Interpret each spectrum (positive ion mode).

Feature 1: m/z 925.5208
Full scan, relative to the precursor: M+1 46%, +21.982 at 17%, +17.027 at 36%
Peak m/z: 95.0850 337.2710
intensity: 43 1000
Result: [M+H]+ of C45H82O15P2; probably DLCL 36:4, CCCCCC=CC=CCCCCCCCCC(=O)OCC(O)COP(=O)(O)OCC(O)COP(=O)(O)OCC(O)COC(=O)CCCCCCCCC=CC=CCCCCC or a near isomer. Likely class: Glycerophospholipids. Eluted at 511 s. CE 27.
Structure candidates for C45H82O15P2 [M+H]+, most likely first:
DLCL 36:4, CCCCCC=CC=CCCCCCCCCC(=O)OCC(O)COP(=O)(O)OCC(O)COP(=O)(O)OCC(O)COC(=O)CCCCCCCCC=CC=CCCCCC, p=40%
other, p=60%
Peak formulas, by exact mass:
95.0850 C7H11+
337.2710 C21H37O3+

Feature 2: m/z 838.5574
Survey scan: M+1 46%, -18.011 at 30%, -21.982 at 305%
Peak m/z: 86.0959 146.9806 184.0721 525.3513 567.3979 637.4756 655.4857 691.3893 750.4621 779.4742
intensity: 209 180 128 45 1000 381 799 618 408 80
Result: Probably PC 36:3;O2, C44H82NO10P, as [M+Na]+. This ion alone may not settle the call. Eluted at 513 s. CE 27.
Peak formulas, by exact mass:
86.0959 C5H12N+
146.9806 C2H5NaO4P+
750.4621 C39H70NNaO9P+ (loss of C5H12O)

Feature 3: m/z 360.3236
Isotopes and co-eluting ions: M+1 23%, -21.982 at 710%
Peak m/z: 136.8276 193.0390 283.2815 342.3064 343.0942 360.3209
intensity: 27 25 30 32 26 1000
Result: The ion is C22H43NNaO+. This ion alone may not settle the call. Eluted at 516 s. CE 27.

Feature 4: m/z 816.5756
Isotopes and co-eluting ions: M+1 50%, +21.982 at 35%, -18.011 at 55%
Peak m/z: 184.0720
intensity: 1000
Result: Probably PC 36:3;O2, C44H82NO10P, as [M+H]+. Eluted at 511 s. CE 27.
Peak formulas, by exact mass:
184.0720 C5H15NO4P+

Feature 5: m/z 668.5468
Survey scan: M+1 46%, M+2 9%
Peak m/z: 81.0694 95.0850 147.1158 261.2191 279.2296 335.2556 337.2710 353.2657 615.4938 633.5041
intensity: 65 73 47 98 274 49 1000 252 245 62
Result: Best ion formula, uncertain: C39H74NO7+. Eluted at 513 s. CE 27.
Peak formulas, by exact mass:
81.0694 C6H9+
95.0850 C7H11+
147.1158 C11H15+
261.2191 C18H29O+
279.2296 C18H31O2+
335.2556 C21H35O3+
337.2710 C21H37O3+
353.2657 C21H37O4+
615.4938 C39H67O5+ (loss of 2 H2O + NH3)
633.5041 C39H69O6+ (loss of H2O + NH3)

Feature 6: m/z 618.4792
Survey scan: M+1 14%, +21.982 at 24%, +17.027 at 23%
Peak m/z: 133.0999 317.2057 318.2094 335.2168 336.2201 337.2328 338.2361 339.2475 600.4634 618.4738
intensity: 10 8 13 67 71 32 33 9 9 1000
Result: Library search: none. No formula scored well. Precursor loses H2O to 600.4634. By mass alone: 133.0999 C10H13+. Eluted at 512 s. CE 27.

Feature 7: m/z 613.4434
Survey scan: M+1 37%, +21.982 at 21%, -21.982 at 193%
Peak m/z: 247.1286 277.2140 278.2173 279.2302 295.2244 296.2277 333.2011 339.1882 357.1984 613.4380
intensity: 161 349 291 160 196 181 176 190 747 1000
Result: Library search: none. No formula scored well. Eluted at 510 s. CE 27.

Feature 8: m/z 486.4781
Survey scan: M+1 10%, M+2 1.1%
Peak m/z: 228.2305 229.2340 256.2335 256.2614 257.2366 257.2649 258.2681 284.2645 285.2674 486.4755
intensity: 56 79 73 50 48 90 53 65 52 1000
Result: Best ion formula, uncertain: C30H62NO3+. What was isolated is the M+2 isotope of that ion. Eluted at 511 s. CE 27.

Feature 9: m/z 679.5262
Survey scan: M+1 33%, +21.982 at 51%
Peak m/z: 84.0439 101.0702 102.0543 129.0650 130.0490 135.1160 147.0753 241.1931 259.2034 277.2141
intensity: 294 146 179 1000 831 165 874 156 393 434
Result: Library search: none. No formula scored well. By mass alone: 147.0753 C5H11N2O3+, 135.1160 C10H15+, 130.0490 C5H8NO3+, 129.0650 C5H9N2O2+, 102.0543 C4H8NO2+, 101.0702 C4H9N2O+, 84.0439 C4H6NO+. Eluted at 507 s. CE 27.

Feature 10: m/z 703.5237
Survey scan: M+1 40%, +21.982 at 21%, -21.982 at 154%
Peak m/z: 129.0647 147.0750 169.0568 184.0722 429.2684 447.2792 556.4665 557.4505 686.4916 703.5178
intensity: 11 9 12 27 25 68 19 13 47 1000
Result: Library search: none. No formula scored well. Precursor loses NH3 to 686.4916. By mass alone: 147.0750 C5H11N2O3+, 129.0647 C5H9N2O2+. Eluted at 513 s. CE 27.

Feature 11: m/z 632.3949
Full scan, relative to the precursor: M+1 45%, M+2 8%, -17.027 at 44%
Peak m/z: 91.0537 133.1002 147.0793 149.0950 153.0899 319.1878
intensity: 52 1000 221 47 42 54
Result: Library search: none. Candidate ion formulas, none certain: C39H54NO6+ 0.79; C32H59NO9P+ 0.20. Under C39H54NO6+: peaks explained: 319.1878 C19H27O4+, 153.0899 C9H13O2+, 149.0950 C10H13O+, 147.0793 C10H11O+, 133.1002 C10H13+, 91.0537 C7H7+. Eluted at 507 s. CE 27.

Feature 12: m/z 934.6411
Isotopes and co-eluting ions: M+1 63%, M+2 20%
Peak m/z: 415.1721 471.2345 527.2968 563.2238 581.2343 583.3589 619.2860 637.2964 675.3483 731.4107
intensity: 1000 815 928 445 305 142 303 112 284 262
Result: [M+NH4]+ of C56H84O10; best candidate, uncertain: CC(C)(C)c1cc(CCC(=O)OCC(CO)(COC(=O)CCc2cc(C(C)(C)C)c(O)c(C(C)(C)C)c2)COC(=O)CCc2cc(C(C)(C)C)c(O)c(C(C)(C)C)c2)cc(C(C)(C)C)c1O. Eluted at 515 s. CE 27.
Structure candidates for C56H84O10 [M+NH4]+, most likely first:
CC(C)(C)c1cc(CCC(=O)OCC(CO)(COC(=O)CCc2cc(C(C)(C)C)c(O)c(C(C)(C)C)c2)COC(=O)CCc2cc(C(C)(C)C)c(O)c(C(C)(C)C)c2)cc(C(C)(C)C)c1O, p=70%
other, p=30%
Peak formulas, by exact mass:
415.1721 C23H27O7+
471.2345 C27H35O7+
527.2968 C31H43O7+
581.2343 C32H37O10+
583.3589 C35H51O7+
637.2964 C36H45O10+

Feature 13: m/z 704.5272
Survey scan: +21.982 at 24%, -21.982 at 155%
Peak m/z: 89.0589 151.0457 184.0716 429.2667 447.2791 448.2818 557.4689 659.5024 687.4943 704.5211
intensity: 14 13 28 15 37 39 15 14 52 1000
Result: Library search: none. No formula scored well. Precursor loses NH3 to 687.4943, CH3NO to 659.5024. By mass alone: 89.0589 C4H9O2+. Eluted at 513 s. CE 27.

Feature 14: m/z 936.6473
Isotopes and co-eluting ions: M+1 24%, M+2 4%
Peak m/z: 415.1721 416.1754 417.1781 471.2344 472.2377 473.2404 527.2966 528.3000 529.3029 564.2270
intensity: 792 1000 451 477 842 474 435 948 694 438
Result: Best ion formula, uncertain: C56H88NO10+. What was isolated is the M+2 isotope of that ion. Eluted at 516 s. CE 27.

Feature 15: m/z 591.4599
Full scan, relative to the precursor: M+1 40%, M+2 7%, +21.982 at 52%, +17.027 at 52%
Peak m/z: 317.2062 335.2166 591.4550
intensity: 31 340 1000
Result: The ion is C34H64NaO6+. This scan alone may not settle the call. Eluted at 509 s. CE 27.
Peak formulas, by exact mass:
317.2062 C18H30NaO3+
335.2166 C18H32NaO4+
591.4550 precursor

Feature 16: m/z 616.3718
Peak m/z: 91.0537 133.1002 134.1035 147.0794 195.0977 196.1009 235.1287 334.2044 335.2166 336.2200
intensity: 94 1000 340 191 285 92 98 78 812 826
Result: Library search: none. No formula scored well. By mass alone: 133.1002 C10H13+, 91.0537 C7H7+. The spectrum may be mixed. Eluted at 510 s. CE 27.

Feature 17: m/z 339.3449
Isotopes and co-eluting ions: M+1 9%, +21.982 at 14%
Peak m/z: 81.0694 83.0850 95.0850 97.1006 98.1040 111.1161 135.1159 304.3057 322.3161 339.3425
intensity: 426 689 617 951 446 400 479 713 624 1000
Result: Tentatively the lipid FA 22:1 amide (C22H43NO, [M+H]+). What was isolated is the M+1 isotope of that ion. Eluted at 515 s. CE 27.

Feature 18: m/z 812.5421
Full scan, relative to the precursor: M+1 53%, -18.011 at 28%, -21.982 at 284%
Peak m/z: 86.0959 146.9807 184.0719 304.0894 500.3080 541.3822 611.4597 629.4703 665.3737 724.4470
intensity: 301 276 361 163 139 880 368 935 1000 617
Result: Best ion formula, uncertain: C42H80NNaO10P+. Likely class: Glycerophospholipids. This ion alone may not settle the call. Eluted at 512 s. CE 27.
Peak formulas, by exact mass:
86.0959 C5H12N+
146.9807 C2H5NaO4P+
304.0894 C10H20NNaO6P+
500.3080 C24H48NNaO6P+
724.4470 C37H68NNaO9P+ (loss of C5H12O)

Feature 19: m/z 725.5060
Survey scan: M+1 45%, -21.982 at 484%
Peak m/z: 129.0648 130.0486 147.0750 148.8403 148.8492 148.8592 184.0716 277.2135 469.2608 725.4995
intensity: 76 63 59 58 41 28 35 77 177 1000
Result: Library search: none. No formula scored well. By mass alone: 147.0750 C5H11N2O3+, 130.0486 C5H8NO3+, 129.0648 C5H9N2O2+. Eluted at 514 s. CE 27.

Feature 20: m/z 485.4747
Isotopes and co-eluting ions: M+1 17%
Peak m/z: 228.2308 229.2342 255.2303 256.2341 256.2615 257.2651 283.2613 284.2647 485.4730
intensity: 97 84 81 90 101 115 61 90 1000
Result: Best ion formula, uncertain: C30H62NO3+. What was isolated is the M+1 isotope of that ion. Eluted at 510 s. CE 27.

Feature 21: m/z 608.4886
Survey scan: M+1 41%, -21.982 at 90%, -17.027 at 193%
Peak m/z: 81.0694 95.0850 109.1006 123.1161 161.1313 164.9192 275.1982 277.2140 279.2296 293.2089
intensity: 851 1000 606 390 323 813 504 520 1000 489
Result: Best ion formula, uncertain: C34H67NNaO6+. This ion alone may not settle the call. Eluted at 510 s. CE 27.
Peak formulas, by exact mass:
81.0694 C6H9+
95.0850 C7H11+
109.1006 C8H13+
123.1161 C9H15+
161.1313 C12H17+
275.1982 C18H27O2+
277.2140 C18H29O2+
279.2296 C18H31O2+
293.2089 C18H29O3+

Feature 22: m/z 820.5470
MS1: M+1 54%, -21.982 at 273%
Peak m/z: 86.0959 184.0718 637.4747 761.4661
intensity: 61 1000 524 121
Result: Probably PC 38:7;O, C46H78NO9P, as [M+H]+. This scan alone may not settle the call. Eluted at 509 s. CE 27.
Peak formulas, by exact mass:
86.0959 C5H12N+
184.0718 C5H15NO4P+
637.4747 C34H70O8P+ (loss of C12H9NO)

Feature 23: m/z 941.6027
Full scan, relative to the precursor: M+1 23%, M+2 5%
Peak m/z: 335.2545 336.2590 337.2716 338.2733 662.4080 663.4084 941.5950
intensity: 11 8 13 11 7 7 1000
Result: Best ion formula, uncertain: C56H84NaO10+. What was isolated is the M+2 isotope of that ion. Eluted at 516 s. CE 27.

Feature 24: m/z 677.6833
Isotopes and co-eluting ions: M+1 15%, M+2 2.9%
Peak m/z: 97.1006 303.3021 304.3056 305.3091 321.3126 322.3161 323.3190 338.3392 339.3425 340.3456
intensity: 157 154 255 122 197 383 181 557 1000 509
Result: Best ion formula, uncertain: C44H87N2O2+. What was isolated is the M+2 isotope of that ion. Eluted at 516 s. CE 27.

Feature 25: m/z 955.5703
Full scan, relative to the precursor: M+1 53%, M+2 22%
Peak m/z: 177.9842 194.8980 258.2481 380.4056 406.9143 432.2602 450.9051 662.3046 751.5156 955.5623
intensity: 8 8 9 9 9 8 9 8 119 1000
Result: Best ion formula, uncertain: C56H84KO10+. This ion alone may not settle the call. Eluted at 517 s. CE 27.

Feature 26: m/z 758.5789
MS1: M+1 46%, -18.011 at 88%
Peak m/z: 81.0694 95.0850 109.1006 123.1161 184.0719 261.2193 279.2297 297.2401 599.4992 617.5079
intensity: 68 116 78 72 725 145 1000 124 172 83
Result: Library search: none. No formula scored well. By mass alone: 123.1161 C9H15+, 109.1006 C8H13+, 95.0850 C7H11+, 81.0694 C6H9+. Eluted at 511 s. CE 27.

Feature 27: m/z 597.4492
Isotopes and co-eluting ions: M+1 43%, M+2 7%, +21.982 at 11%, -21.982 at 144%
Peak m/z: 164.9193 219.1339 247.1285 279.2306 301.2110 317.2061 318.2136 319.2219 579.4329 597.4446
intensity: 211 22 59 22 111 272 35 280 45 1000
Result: Best ion formula, uncertain: C36H62NaO5+. This ion alone may not settle the call. Eluted at 513 s. CE 27.
Peak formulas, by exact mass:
219.1339 C12H20NaO2+
247.1285 C13H20NaO3+
279.2306 C18H31O2+
301.2110 C18H30NaO2+
317.2061 C18H30NaO3+
319.2219 C18H32NaO3+
579.4329 C36H60NaO4+ (loss of H2O)
597.4446 precursor

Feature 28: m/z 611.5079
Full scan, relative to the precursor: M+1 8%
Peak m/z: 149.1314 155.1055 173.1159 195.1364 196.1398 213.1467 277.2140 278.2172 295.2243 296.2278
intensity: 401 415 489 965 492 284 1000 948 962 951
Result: Ion C36H68NO6+, likely [M+NH4]+ of C36H64O6; structure open. What was isolated is the M+1 isotope of that ion. Eluted at 507 s. CE 27.

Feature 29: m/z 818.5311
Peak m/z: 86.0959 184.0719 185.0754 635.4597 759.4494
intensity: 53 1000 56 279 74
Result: Probably PC 38:8;O, C46H76NO9P, as [M+H]+. This scan alone may not settle the call. The spectrum may be mixed. Eluted at 509 s. CE 27.
Peak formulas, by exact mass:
86.0959 C5H12N+
184.0719 C5H15NO4P+
635.4597 C34H68O8P+ (loss of C12H9NO)

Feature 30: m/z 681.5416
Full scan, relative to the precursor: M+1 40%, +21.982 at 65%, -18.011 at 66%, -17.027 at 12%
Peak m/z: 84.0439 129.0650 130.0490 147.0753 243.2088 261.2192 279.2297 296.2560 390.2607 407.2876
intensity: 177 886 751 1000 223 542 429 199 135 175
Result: Best ion formula, uncertain: C39H73N2O7+. Likely class: Carboxylic acids and derivatives. Eluted at 513 s. CE 27.
Peak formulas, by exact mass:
84.0439 C4H6NO+
129.0650 C5H9N2O2+
130.0490 C5H8NO3+
147.0753 C5H11N2O3+
243.2088 C18H27+
261.2192 C18H29O+
279.2297 C18H31O2+
296.2560 C18H34NO2+
407.2876 C23H39N2O4+

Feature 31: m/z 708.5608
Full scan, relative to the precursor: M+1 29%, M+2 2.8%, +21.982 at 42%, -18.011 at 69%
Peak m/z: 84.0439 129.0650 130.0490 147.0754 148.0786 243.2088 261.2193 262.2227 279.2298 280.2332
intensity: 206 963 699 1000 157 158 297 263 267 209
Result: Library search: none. No formula scored well. By mass alone: 147.0754 C5H11N2O3+, 130.0490 C5H8NO3+, 129.0650 C5H9N2O2+, 84.0439 C4H6NO+. Eluted at 517 s. CE 27.

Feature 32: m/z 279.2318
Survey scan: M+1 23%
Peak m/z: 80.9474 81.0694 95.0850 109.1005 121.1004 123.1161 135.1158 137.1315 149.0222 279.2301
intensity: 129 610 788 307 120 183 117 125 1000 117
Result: The ion is C18H31O2+. Likely class: Fatty Acyls. Eluted at 508 s. CE 27.
Peak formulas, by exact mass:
81.0694 C6H9+ (loss of C12H22O2)
95.0850 C7H11+ (loss of C11H20O2)
109.1005 C8H13+ (loss of C10H18O2)
121.1004 C9H13+ (loss of C9H18O2)
123.1161 C9H15+ (loss of C9H16O2)
135.1158 C10H15+ (loss of C8H16O2)
137.1315 C10H17+ (loss of C8H14O2)
279.2301 precursor

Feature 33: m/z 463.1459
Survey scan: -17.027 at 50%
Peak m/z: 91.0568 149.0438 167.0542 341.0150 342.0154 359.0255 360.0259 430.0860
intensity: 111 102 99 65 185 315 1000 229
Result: Reads as siloxane background ion. This scan alone may not settle the call. Eluted at 508 s. CE 27.

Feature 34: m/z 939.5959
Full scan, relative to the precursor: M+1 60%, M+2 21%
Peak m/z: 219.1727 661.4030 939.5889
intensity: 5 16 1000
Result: Best ion formula, uncertain: C56H84NaO10+. Eluted at 516 s. CE 27.
Structure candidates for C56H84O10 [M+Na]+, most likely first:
CC(C)(C)c1cc(CCC(=O)OCC(CO)(COC(=O)CCc2cc(C(C)(C)C)c(O)c(C(C)(C)C)c2)COC(=O)CCc2cc(C(C)(C)C)c(O)c(C(C)(C)C)c2)cc(C(C)(C)C)c1O, p=35%
other, p=65%
Peak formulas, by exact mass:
219.1727 C15H23O+
661.4030 C39H58NaO7+
939.5889 precursor

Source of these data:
Sample origin: Helicoverpa armigera
Mass spectrometer: Thermo Fusion Tribrid Orbitrap
Medium: artificial diet
Treatment: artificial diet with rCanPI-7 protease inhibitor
Material: whole larvae
Method: positive mode
Time: late response (48 h)
Sample metadata: sample source: Late
Study: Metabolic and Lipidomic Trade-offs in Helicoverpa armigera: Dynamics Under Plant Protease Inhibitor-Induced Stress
